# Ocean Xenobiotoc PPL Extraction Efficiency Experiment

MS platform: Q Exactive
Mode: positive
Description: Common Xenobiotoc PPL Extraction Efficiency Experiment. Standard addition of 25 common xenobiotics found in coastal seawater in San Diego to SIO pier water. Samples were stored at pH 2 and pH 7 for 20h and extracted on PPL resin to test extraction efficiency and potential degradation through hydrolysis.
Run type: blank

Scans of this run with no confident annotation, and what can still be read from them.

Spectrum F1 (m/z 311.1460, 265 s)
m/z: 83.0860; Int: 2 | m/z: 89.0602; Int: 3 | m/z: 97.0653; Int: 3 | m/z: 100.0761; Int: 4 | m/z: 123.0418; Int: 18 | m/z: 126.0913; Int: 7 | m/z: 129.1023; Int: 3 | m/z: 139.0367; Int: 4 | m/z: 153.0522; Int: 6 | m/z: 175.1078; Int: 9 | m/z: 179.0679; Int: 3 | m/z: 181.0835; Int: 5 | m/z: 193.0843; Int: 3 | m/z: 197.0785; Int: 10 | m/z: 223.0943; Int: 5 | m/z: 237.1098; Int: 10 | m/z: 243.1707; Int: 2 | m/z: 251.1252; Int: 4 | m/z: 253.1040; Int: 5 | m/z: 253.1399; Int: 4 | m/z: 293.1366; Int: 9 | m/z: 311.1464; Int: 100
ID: Ranked ion formulas (unconfirmed): C12H19N6O4+, score 0.81. The first would be C12H18N6O4 as [M+H]+. Under C12H19N6O4+: fragment formulas: 293.1366 C12H17N6O3+, 251.1252 C10H15N6O2+, 237.1098 C9H13N6O2+, 223.0943 C8H11N6O2+, 197.0785 C6H9N6O2+, 193.0843 C7H9N6O+, 181.0835 C6H9N6O+, 179.0679 C6H7N6O+, 175.1078 C7H15N2O3+, 129.1023 C6H13N2O+, 126.0913 C7H12NO+, 100.0761 C5H10NO+, 97.0653 C6H9O+, 89.0602 C4H9O2+, 83.0860 C6H11+. Precursor loses H2O to 293.1366, C2H4O2 to 251.1252.

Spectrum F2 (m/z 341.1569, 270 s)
m/z: 89.0602; Int: 11 C4H9O2+ | m/z: 97.0655; Int: 3 C6H9O+ | m/z: 101.0601; Int: 3 C5H9O2+ | m/z: 123.0418; Int: 3 C5H8NaO2+ | m/z: 123.0806; Int: 2 | m/z: 126.0914; Int: 3 | m/z: 133.0861; Int: 6 C6H13O3+ | m/z: 139.0366; Int: 3 C5H8NaO3+ | m/z: 181.0842; Int: 2 C8H14NaO3+ | m/z: 183.0628; Int: 2 C7H12NaO4+ | m/z: 197.0785; Int: 23 C8H14NaO4+ | m/z: 209.0783; Int: 4 C9H14NaO4+ | m/z: 209.1177; Int: 3 C12H17O3+ | m/z: 235.1302; Int: 4 C12H20NaO3+ | m/z: 237.1092; Int: 2 | m/z: 253.1039; Int: 3 | m/z: 253.1410; Int: 19 C12H22NaO4+ loss of C3H4O3 | m/z: 267.1196; Int: 2 | m/z: 281.1358; Int: 2 C13H22NaO5+ loss of C2H4O2 | m/z: 295.1514; Int: 2 C14H24NaO5+ loss of CH2O2 | m/z: 323.1460; Int: 6 | m/z: 341.1569; Int: 100 C15H26NaO7+ (precursor)
ID: C15H26NaO7+; most likely C15H26O7 as [M+Na]+. No structure assigned.

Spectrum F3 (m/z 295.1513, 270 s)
m/z: 90.9771; Int: 1 | m/z: 97.0265; Int: 1 | m/z: 97.0650; Int: 1 C6H9O+ | m/z: 101.0601; Int: 6 C5H9O2+ | m/z: 123.0419; Int: 1 C5H8NaO2+ | m/z: 123.0805; Int: 1 | m/z: 158.9639; Int: 1 | m/z: 179.0679; Int: 1 C8H12NaO3+ | m/z: 191.1039; Int: 1 | m/z: 219.0990; Int: 3 C11H16NaO3+ loss of C3H8O2 | m/z: 235.0947; Int: 1 C11H16NaO4+ loss of C3H8O | m/z: 237.0744; Int: 3 C10H14NaO5+ loss of C4H10 | m/z: 237.1096; Int: 15 C11H18NaO4+ loss of C3H6O | m/z: 249.1465; Int: 1 C13H22NaO3+ loss of CH2O2 | m/z: 277.1409; Int: 3 C14H22NaO4+ loss of H2O | m/z: 295.1510; Int: 100 C14H24NaO5+ (precursor)
ID: Ion formula probably C14H24NaO5+. This scan alone may not settle the call.

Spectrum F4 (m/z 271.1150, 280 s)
m/z: 93.0705; Int: 6 C7H9+ | m/z: 95.0859; Int: 11 C7H11+ | m/z: 97.0652; Int: 44 C6H9O+ | m/z: 107.0860; Int: 8 C8H11+ | m/z: 109.1014; Int: 10 C8H13+ | m/z: 111.0807; Int: 9 C7H11O+ | m/z: 113.0600; Int: 14 C6H9O2+ | m/z: 123.0418; Int: 16 C5H8NaO2+ | m/z: 123.0808; Int: 16 | m/z: 125.0209; Int: 13 C4H6NaO3+ | m/z: 133.1014; Int: 6 C10H13+ | m/z: 135.0806; Int: 9 C9H11O+ | m/z: 137.0574; Int: 18 C6H10NaO2+ | m/z: 137.0964; Int: 5 C9H13O+ | m/z: 139.0749; Int: 5 C8H11O2+ | m/z: 151.1114; Int: 9 C10H15O+ | m/z: 153.0909; Int: 14 C9H13O2+ | m/z: 175.1117; Int: 9 | m/z: 193.1222; Int: 12 | m/z: 197.0784; Int: 68 C8H14NaO4+ loss of C3H6O2 | m/z: 253.1434; Int: 5 | m/z: 271.1153; Int: 100 C11H20NaO6+ (precursor)
ID: C11H20NaO6+; most likely C11H20O6 as [M+Na]+. No structure assigned.

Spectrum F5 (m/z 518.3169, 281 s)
m/z: 87.0445; Int: 20 C4H7O2+ | m/z: 89.0602; Int: 100 C4H9O2+ | m/z: 99.0448; Int: 3 | m/z: 113.0603; Int: 5 C6H9O2+ | m/z: 131.0709; Int: 4 C6H11O3+ | m/z: 133.0860; Int: 75 C6H13O3+ | m/z: 175.0969; Int: 4 C8H15O4+ | m/z: 177.1121; Int: 22 C8H17O4+ | m/z: 415.2534; Int: 41 C18H39O10+
ID: C22H48NO12+; most likely C22H44O12 as [M+NH4]+. No structure assigned.
Chance of each structure: COC(=O)CCOCCOCCOCCOCCOCCOCCOCCOCCOCCO as [M+NH4]+ (0.23); NOCCOCCOCCOCCOCCOCCOCCOCCOCCOCCOCCO as [M+H]+ (0.22); none of these (0.55)

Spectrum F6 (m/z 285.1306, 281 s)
m/z: 95.0861; Int: 7 C7H11+ | m/z: 97.0652; Int: 18 C6H9O+ | m/z: 109.0654; Int: 7 C7H9O+ | m/z: 111.0809; Int: 8 C7H11O+ | m/z: 115.0757; Int: 6 C6H11O2+ | m/z: 123.0418; Int: 19 C5H8NaO2+ | m/z: 123.0806; Int: 11 | m/z: 137.0583; Int: 8 C6H10NaO2+ | m/z: 137.0963; Int: 8 C9H13O+ | m/z: 139.0753; Int: 8 C8H11O2+ | m/z: 151.0757; Int: 6 C9H11O2+ | m/z: 161.0963; Int: 7 C11H13O+ | m/z: 165.0910; Int: 6 C10H13O2+ | m/z: 179.1068; Int: 6 C11H15O2+ | m/z: 181.0856; Int: 6 C10H13O3+ | m/z: 182.1545; Int: 11 | m/z: 197.0782; Int: 14 C8H14NaO4+ loss of C4H8O2 | m/z: 211.0947; Int: 11 C9H16NaO4+ loss of C3H6O2 | m/z: 213.1099; Int: 13 C9H18NaO4+ loss of C3H4O2 | m/z: 225.1128; Int: 7 C12H17O4+ loss of H5NaO2 | m/z: 267.1228; Int: 5 | m/z: 285.1312; Int: 100 C12H22NaO6+ (precursor)
ID: Ion formula probably C12H22NaO6+.

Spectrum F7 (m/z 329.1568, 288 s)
m/z: 80.0239; Int: 4 | m/z: 95.0470; Int: 5 C4H8NaO+ | m/z: 97.0652; Int: 7 C6H9O+ | m/z: 123.0418; Int: 23 C5H8NaO2+ | m/z: 125.0209; Int: 5 C4H6NaO3+ | m/z: 135.0803; Int: 2 C9H11O+ | m/z: 136.0492; Int: 2 | m/z: 137.0573; Int: 22 C6H10NaO2+ | m/z: 137.0959; Int: 3 C9H13O+ | m/z: 138.0650; Int: 6 | m/z: 139.0753; Int: 6 C8H11O2+ | m/z: 165.0522; Int: 5 C7H10NaO3+ | m/z: 175.1119; Int: 6 C12H15O+ | m/z: 179.1065; Int: 5 C11H15O2+ | m/z: 181.0835; Int: 13 C8H14NaO3+ | m/z: 183.0628; Int: 25 C7H12NaO4+ | m/z: 193.1225; Int: 2 | m/z: 197.0785; Int: 11 C8H14NaO4+ | m/z: 239.0884; Int: 4 | m/z: 249.1112; Int: 2 | m/z: 255.1201; Int: 61 C11H20NaO5+ loss of C3H6O2 | m/z: 329.1566; Int: 100 C14H26NaO7+ (precursor)
ID: C14H26NaO7+; most likely C14H26O7 as [M+Na]+. No structure assigned.

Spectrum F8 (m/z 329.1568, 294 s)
m/z: 95.0860; Int: 9 C7H11+ | m/z: 97.0652; Int: 36 C6H9O+ | m/z: 109.0653; Int: 5 C7H9O+ | m/z: 111.0810; Int: 6 C7H11O+ | m/z: 123.0419; Int: 26 C5H8NaO2+ | m/z: 123.0806; Int: 7 | m/z: 133.1012; Int: 5 C10H13+ | m/z: 135.0806; Int: 6 C9H11O+ | m/z: 137.0576; Int: 23 C6H10NaO2+ | m/z: 137.0959; Int: 11 C9H13O+ | m/z: 138.0652; Int: 7 | m/z: 139.0753; Int: 22 C8H11O2+ | m/z: 153.0904; Int: 4 | m/z: 175.1122; Int: 11 C12H15O+ | m/z: 179.1069; Int: 8 C11H15O2+ | m/z: 181.0836; Int: 18 C8H14NaO3+ | m/z: 183.0630; Int: 18 C7H12NaO4+ | m/z: 193.1230; Int: 6 C12H17O2+ | m/z: 197.0782; Int: 16 C8H14NaO4+ | m/z: 255.1200; Int: 46 C11H20NaO5+ loss of C3H6O2 | m/z: 257.1367; Int: 6 C11H22NaO5+ loss of C3H4O2 | m/z: 329.1568; Int: 100 C14H26NaO7+ (precursor)
ID: Ion formula probably C14H26NaO7+.
